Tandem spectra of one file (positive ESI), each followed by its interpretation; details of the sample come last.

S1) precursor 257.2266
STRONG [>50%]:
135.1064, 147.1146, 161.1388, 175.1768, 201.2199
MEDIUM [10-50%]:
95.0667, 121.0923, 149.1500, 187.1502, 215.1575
The ion is C19H29+. This scan alone may not settle the call. Much of the strong signal is not assigned to this ion. Observed at 29.3 min.

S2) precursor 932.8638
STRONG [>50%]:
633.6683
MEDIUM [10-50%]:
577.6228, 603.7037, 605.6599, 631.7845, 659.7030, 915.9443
Tentative composition C59H114NO6+. Observed at 29.4 min.

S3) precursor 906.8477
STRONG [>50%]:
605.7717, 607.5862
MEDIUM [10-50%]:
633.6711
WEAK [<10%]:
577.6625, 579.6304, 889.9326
The ion is C57H112NO6+. This scan alone may not settle the call. Observed at 29.4 min.

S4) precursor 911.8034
STRONG [>50%]:
911.8064 [C57H108NaO6+ precursor]
MEDIUM [10-50%]:
605.5520 [C39H73O4+], 607.5668, 627.5334 [C39H72NaO4+]
WEAK [<10%]:
606.5557, 608.5718, 628.5375, 629.5488, 630.5530, 633.5823
Likely formula C57H108O6 ([M+Na]+, ion C57H108NaO6+). Confidence 0.87. Observed at 29.4 min.

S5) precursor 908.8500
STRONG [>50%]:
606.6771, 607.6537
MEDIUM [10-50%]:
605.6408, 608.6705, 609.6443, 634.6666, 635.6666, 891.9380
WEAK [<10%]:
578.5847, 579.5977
Tentative composition C57H112NO6+. The selected precursor is its M+2 isotope peak. Observed at 29.4 min.

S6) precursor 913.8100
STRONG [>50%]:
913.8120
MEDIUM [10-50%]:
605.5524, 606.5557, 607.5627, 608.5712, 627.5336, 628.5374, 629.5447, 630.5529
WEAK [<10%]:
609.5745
Tentative composition C59H107O6+. The selected precursor is its M+2 isotope peak. Observed at 29.5 min.

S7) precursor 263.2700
STRONG [>50%]:
132.1384 [C7H18NO+]
WEAK [<10%]:
104.9923
Tentative composition C14H35N2O2+. Confidence 0.74. Observed at 29.5 min.

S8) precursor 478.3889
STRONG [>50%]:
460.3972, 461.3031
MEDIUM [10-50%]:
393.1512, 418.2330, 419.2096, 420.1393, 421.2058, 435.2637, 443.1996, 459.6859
Tentative composition C29H52NO4+. This scan alone may not settle the call. Observed at 29.8 min.

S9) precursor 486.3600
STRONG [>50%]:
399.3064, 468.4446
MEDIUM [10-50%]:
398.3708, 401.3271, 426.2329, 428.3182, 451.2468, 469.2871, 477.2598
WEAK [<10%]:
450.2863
Tentative composition C30H48NO4+. This scan alone may not settle the call. Observed at 30.1 min.

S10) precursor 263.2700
STRONG [>50%]:
132.1384 [C7H18NO+]
WEAK [<10%]:
104.9922
Tentative composition C14H35N2O2+. Confidence 0.74. Observed at 30.2 min.

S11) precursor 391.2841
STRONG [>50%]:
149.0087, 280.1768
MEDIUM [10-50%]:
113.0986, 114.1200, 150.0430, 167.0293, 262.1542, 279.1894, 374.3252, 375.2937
Tentative composition C24H39O4+. This scan alone may not settle the call. Much of the strong signal is not assigned to this ion. Observed at 30.2 min.

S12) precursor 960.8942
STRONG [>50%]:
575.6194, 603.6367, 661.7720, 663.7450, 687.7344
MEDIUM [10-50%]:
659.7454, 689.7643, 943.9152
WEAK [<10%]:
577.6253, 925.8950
The ion is C61H118NO6+. This scan alone may not settle the call. Observed at 30.4 min.

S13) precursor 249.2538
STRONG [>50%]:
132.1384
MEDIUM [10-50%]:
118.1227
Small ions: 132.1384 C7H18NO+, 118.1227 C6H16NO+. No formula scored well. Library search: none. Observed at 30.4 min.

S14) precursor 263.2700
STRONG [>50%]:
132.1385 [C7H18NO+]
WEAK [<10%]:
104.9923
Tentative composition C14H35N2O2+. Confidence 0.74. Observed at 30.7 min.

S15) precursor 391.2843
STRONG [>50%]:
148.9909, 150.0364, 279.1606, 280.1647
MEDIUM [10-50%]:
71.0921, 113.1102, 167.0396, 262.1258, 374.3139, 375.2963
Tentative composition C24H39O4+. Observed at 30.9 min.

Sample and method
Instrument: LTQ Velos ETD
Study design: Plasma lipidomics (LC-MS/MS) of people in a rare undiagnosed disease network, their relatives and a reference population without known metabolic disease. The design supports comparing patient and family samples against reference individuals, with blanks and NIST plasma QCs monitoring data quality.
Run type: pooled QC
Method: LC-MS/MS lipidomics positive mode
Dataset: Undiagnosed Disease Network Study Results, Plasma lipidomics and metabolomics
